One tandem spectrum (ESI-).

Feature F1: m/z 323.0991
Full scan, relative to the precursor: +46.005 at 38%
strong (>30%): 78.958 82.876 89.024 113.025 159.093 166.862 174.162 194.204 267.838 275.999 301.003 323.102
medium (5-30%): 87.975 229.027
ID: The ion is C12H19O10-. A better scan would help confirm this. Much of the strong signal is not assigned to this ion. Elutes at 3.7 min. Energy setting: 40.

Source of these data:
Organism: Triticum aestivum
MS platform: Thermo Q Exactive HF-X Orbitrap
Method: negative polarity, C18
Extract: 80% methanol
Strain: Zhengmai 7698
Material: grain
Sample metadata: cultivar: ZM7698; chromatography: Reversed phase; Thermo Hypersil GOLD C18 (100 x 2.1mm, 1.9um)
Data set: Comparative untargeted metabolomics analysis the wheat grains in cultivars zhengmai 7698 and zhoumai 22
